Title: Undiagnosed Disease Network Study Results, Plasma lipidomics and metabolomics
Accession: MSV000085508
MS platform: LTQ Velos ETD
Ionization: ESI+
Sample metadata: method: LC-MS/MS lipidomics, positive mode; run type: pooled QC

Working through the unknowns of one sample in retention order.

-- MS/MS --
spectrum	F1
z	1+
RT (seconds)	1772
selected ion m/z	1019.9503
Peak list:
95.0854 ... 128 = C7H11+
109.1010 ... 108 = C8H13+
135.1171 ... 142 = C10H15+
147.1170 ... 174 = C11H15+
149.1331 ... 107 = C11H17+
161.1326 ... 158 = C12H17+
369.3520 ... 448 = C27H45+
689.6237 ... 94 = C48H81O2+
737.6965 ... 96 = C54H89+
1019.9518 ... 1000 = C72H123O2+ precursor
Interpretation: C72H123O2+; most likely C72H122O2 as [M+H]+. No structure assigned. This scan alone may not settle the call.
Ranked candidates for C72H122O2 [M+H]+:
  CC(C)CCCC(C)C1CCC2C3CC=C4CC(CCCCCCCCC=CCCCCCCCC(=O)OC5CCC6(C)C(=CCC7C6CCC6(C)C(C(C)CCCC(C)C)CCC76)C5)CCC4(C)C3CCC12C 25%
  none of these 75%

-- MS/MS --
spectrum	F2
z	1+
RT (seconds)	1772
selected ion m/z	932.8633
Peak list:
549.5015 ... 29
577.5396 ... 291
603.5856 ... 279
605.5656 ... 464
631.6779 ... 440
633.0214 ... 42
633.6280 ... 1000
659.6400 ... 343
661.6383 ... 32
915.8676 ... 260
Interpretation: Best ion formula, uncertain: C59H114NO6+.

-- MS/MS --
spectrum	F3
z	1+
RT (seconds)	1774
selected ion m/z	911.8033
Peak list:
599.5869 ... 89
601.6125 ... 43
605.6075 ... 87
607.6269 ... 40
627.6458 ... 1000 = C44H83O+
628.6090 ... 120
629.5976 ... 434
630.5720 ... 55
655.6115 ... 162
656.6038 ... 25
Interpretation: C57H108NaO6+; most likely C57H108O6 as [M+Na]+. No structure assigned. This scan alone may not settle the call.

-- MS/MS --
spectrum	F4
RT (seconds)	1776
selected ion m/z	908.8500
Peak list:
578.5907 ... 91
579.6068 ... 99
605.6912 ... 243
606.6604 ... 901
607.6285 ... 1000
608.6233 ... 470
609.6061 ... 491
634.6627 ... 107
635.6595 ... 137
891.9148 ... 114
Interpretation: Best ion formula, uncertain: C57H112NO6+. What was isolated is the M+2 isotope of that ion.

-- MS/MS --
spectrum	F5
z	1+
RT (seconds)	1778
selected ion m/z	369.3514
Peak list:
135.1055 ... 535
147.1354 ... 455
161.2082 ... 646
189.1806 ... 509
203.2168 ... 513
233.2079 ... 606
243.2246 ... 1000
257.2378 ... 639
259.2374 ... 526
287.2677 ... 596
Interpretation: Best ion formula, uncertain: C27H45+. This scan alone may not settle the call. Much of the strong signal is not assigned to this ion.

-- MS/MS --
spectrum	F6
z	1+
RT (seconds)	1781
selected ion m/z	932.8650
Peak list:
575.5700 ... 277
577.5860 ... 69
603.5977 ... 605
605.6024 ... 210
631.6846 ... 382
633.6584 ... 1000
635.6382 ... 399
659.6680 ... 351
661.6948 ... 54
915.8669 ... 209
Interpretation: Ion formula C59H114NO6+; adduct and structure open. This scan alone may not settle the call.

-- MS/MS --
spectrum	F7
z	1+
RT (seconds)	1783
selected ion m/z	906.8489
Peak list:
577.5974 ... 95
605.6257 ... 1000 = C41H81O2+
606.2911 ... 26
607.6186 ... 577
633.6533 ... 117 = C43H85O2+
889.9478 ... 70
Interpretation: C57H112NO6+; most likely C57H108O6 as [M+NH4]+. No structure assigned.

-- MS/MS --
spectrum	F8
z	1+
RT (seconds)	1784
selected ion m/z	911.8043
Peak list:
599.5013 ... 17 = C37H68NaO4+
605.5511 ... 166 = C39H73O4+
606.5544 ... 38
607.5662 ... 93
608.5710 ... 19
627.5326 ... 182 = C39H72NaO4+
628.5367 ... 39
629.5488 ... 79
655.5640 ... 19 = C41H76NaO4+
911.8049 ... 1000 = C57H108NaO6+ precursor
Interpretation: C57H108NaO6+; most likely C57H108O6 as [M+Na]+. No structure assigned.

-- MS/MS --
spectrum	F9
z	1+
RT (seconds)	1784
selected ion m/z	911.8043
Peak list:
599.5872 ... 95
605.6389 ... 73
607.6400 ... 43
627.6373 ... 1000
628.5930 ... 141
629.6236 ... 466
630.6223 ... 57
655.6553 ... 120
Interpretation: Ion formula C57H108NaO6+; adduct and structure open. This scan alone may not settle the call.

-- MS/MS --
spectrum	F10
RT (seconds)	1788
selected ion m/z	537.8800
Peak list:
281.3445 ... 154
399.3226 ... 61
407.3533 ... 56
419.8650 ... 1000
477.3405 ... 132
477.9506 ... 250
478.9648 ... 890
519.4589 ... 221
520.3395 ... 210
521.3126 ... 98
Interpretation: Likely inorganic or metal-containing ion. This scan alone may not settle the call.

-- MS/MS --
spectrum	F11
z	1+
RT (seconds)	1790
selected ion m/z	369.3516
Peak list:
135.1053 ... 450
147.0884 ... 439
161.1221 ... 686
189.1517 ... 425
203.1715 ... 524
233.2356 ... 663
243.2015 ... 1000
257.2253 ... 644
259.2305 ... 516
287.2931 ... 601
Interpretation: Ion formula C27H45+; adduct and structure open. This scan alone may not settle the call. Much of the strong signal is not assigned to this ion.

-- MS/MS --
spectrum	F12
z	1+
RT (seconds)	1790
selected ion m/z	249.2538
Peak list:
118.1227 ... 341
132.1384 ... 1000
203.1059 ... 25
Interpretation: By mass alone: 132.1384 C7H18NO+, 118.1227 C6H16NO+.

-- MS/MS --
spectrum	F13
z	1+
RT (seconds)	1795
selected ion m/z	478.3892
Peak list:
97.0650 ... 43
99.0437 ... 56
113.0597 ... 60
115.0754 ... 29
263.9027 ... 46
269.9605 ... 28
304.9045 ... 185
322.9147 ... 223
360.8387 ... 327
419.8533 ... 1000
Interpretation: Best ion formula, uncertain: C29H52NO4+. This scan alone may not settle the call. Much of the strong signal is not assigned to this ion.

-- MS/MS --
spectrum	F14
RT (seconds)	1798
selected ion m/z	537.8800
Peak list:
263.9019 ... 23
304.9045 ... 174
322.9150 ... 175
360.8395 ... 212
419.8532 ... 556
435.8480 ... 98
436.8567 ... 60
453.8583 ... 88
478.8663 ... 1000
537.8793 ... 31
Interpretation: Likely inorganic or metal-containing ion.

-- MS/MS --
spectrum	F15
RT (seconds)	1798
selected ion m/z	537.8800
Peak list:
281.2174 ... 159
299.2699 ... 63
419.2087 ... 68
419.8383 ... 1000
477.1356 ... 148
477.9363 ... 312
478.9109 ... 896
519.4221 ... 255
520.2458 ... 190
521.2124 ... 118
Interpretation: Likely inorganic or metal-containing ion. This scan alone may not settle the call.
